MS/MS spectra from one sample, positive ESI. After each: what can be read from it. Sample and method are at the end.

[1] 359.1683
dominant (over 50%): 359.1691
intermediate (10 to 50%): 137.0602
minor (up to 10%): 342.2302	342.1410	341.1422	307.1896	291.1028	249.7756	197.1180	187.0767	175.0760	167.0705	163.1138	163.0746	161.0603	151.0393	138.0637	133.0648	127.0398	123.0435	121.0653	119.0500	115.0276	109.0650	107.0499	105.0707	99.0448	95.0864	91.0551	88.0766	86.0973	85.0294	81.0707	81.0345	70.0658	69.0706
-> Small ions: 121.0653 C8H9O+, 107.0499 C7H7O+, 69.0706 C5H9+. RT 10.5 min.

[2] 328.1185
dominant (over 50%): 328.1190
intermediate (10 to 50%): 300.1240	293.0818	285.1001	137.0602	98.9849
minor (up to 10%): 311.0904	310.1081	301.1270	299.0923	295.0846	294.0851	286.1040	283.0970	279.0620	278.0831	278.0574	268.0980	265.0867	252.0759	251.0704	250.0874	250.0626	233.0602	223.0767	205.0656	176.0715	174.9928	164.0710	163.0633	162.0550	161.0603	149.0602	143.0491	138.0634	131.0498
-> Precursor loses H2O to 310.1081, CO to 300.1240, H2O + NH3 to 293.0818, C2H4O2 to 268.0980. Ion formula probably C18H18NO5+. Estimated probability 0.82. RT 10.5 min.

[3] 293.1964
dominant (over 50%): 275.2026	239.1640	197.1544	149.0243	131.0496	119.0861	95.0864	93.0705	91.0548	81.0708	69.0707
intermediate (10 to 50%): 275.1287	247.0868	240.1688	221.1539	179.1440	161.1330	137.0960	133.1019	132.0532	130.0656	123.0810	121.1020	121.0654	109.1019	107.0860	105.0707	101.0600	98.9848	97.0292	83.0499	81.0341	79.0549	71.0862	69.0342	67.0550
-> Assigned ions: 95.0864 C7H11+, 81.0708 C6H9+. C14H29O6+; most likely C14H28O6 as [M+H]+. No structure assigned. Estimated probability 0.86. RT 10.4 min.

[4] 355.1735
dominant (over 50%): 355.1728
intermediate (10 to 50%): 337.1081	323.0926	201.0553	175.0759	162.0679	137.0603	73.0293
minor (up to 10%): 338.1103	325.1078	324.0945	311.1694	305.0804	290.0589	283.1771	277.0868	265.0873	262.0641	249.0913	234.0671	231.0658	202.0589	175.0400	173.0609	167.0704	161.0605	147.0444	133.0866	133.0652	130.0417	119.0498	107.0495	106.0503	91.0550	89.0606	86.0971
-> Reads as calcium adduct ion (CaC16H31N2O2S+). Estimated probability 0.64. RT 10.4 min.

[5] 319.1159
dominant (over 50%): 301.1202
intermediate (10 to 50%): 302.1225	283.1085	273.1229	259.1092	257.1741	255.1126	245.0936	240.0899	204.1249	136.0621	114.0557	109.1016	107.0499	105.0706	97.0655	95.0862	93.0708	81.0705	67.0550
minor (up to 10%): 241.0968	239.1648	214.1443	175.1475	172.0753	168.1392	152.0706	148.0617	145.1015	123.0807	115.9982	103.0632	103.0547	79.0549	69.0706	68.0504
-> Small ions: 136.0621 C5H6N5+, 95.0862 C7H11+, 93.0708 C7H9+. Commonly read as 136.0621 (protonated adenine), though other structures fit. RT 10.4 min.

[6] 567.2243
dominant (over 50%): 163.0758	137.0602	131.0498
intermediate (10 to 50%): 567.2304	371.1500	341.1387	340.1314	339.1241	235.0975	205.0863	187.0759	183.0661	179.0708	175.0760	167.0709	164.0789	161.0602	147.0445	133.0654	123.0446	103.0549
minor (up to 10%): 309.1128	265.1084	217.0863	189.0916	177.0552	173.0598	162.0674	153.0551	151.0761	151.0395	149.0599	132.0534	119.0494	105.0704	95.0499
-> Peaks explained: 163.0758 C10H11O2+, 161.0602 C10H9O2+, 137.0602 C8H9O2+, 131.0498 C9H7O+. C31H35O10+; most likely C31H36O11 as [M+H-H2O]+. No structure assigned. Estimated probability 0.83. RT 10.5 min.
Structure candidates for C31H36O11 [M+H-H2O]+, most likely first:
- 7% Hedyotol C, COc1cc(C(O)C(CO)Oc2c(OC)cc(C3OCC4C(c5ccc(O)c(OC)c5)OCC34)cc2OC)ccc1O
- 5% COc1ccc(C(O)C(CO)Oc2c(OC)cc(C3OCC4C(c5ccc(O)c(OC)c5)OCC34)cc2OC)cc1O
- 88% other

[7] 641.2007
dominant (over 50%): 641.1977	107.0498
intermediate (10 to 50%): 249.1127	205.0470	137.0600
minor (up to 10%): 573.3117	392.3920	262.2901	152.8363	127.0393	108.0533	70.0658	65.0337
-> Small ions: 127.0393 C6H7O3+, 107.0498 C7H7O+, 70.0658 C4H8N+. RT 10.5 min.

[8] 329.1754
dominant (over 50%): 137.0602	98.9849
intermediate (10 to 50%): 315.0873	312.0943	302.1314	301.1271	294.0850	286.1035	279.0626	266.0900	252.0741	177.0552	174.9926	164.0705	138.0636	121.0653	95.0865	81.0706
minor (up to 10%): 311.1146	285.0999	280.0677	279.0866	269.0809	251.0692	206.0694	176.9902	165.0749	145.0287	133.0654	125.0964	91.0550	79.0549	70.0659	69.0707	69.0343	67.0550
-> Assigned ions: 177.0552 C10H9O3+, 137.0602 C8H9O2+, 121.0653 C8H9O+. Ion formula probably C20H25O4+. RT 10.5 min.

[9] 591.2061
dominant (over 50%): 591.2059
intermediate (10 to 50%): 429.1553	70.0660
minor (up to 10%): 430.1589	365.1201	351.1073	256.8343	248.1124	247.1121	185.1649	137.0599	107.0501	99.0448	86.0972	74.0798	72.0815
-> Precursor loses C6H10O5 to 429.1553. Small ions: 86.0972 C5H12N+, 72.0815 C4H10N+, 70.0660 C4H8N+. Commonly read as 86.0972 (leucine or isoleucine immonium), 70.0660 (proline immonium), though other structures fit. RT 10.4 min.

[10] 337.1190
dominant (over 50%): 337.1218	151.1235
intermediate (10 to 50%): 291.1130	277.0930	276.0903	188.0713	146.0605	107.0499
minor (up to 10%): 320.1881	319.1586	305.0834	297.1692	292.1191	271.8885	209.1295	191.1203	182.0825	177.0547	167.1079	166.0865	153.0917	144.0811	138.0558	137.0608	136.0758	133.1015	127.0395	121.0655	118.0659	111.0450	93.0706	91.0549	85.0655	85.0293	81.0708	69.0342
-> Fragments: 188.0713 C11H10NO2+, 146.0605 C9H8NO+, 144.0811 C10H10N+, 107.0499 C7H7O+. Ion formula probably C19H17N2O4+. RT 10.5 min.

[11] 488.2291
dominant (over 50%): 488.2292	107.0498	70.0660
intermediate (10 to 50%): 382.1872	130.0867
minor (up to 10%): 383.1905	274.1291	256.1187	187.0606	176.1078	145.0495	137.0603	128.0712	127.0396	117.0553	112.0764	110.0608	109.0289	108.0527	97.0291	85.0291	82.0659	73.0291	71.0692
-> Small ions: 130.0867 C6H12NO2+, 128.0712 C6H10NO2+, 107.0498 C7H7O+. RT 10.5 min.

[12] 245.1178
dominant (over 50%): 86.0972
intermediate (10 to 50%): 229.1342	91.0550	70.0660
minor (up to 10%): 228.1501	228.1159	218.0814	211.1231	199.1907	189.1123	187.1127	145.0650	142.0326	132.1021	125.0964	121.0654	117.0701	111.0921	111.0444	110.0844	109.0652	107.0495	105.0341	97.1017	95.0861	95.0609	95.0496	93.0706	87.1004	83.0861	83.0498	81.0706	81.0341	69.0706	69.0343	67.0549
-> Small ions: 91.0550 C7H7+, 86.0972 C5H12N+. Commonly read as 91.0550 (benzyl or tropylium), 86.0972 (leucine or isoleucine immonium), though other structures fit. RT 10.5 min.

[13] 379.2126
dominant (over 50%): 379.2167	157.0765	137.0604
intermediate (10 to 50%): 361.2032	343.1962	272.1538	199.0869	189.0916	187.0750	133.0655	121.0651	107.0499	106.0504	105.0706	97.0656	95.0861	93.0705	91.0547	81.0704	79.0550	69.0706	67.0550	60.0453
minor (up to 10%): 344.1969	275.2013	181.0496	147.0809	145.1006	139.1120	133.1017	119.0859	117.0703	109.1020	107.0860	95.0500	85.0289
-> Precursor loses H2O to 361.2032. Small ions: 157.0765 C10H9N2+, 137.0604 C8H9O2+, 107.0499 C7H7O+. RT 10.5 min.

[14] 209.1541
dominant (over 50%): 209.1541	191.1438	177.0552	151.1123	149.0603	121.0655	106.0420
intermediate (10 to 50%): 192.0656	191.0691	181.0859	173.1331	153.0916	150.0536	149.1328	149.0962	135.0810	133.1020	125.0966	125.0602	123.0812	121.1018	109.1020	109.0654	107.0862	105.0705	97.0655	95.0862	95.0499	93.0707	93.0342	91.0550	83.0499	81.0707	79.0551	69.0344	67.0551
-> Precursor loses H2O to 191.1438, 2 H2O to 173.1331, C4H8 to 153.0916, C2H4O2 to 149.1328. C13H21O2+; most likely C13H20O2 as [M+H]+. No structure assigned. A better scan would help confirm this. Estimated probability 0.76. RT 10.5 min.
Structure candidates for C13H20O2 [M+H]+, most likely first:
- 9% CC(=O)C=CC12OC1(C)CCCC2(C)C
- 6% hydroxy-beta-ionone, CC(=O)C=CC1=C(C)CC(O)CC1(C)C
- 85% other

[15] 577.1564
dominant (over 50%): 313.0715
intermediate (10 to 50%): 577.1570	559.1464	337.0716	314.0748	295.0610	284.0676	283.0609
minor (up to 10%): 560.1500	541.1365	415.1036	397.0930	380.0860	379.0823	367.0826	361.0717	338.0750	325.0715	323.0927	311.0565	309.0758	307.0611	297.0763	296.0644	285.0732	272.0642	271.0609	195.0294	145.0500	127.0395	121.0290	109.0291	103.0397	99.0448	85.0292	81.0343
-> Peaks explained: 559.1464 C27H27O13+, 313.0715 C17H13O6+, 295.0610 C17H11O5+, 283.0609 C16H11O5+. [M+H]+ of C27H28O14; a weak lead is Vitexin 6''-(3-hydroxy-3-methylglutarate), CC(O)(CC(=O)O)CC(=O)OCC1OC(c2c(O)cc(O)c3c(=O)cc(-c4ccc(O)cc4)oc23)C(O)C(O)C1O or something close to it. Estimated probability 0.51. RT 10.4 min.
Structure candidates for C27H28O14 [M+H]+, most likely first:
- 34% Vitexin 6''-(3-hydroxy-3-methylglutarate), CC(O)(CC(=O)O)CC(=O)OCC1OC(c2c(O)cc(O)c3c(=O)cc(-c4ccc(O)cc4)oc23)C(O)C(O)C1O
- 66% other

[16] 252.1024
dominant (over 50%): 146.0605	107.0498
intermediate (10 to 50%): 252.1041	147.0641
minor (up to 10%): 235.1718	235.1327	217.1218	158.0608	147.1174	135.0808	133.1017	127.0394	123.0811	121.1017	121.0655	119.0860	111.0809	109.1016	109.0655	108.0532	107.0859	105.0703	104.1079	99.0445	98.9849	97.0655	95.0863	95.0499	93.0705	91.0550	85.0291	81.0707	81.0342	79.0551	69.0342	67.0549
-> Assigned ions: 146.0605 C9H8NO+, 107.0498 C7H7O+. C16H14NO2+; most likely C16H13NO2 as [M+H]+. No structure assigned. Estimated probability 0.78. RT 10.5 min.
Structure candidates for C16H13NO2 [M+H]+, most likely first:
- 10% 1-[(4-hydroxyphenyl)methyl]indole-3-carbaldehyde, O=Cc1cn(Cc2ccc(O)cc2)c2ccccc12
- 90% other

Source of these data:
Organism or sample type: Cyrtopodium glutiniferum
MS platform: Q Exactive Plus
Preparation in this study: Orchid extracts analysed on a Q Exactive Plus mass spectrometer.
Dataset: Cyrtopodium glutiniferum Atlantic Forest
Repository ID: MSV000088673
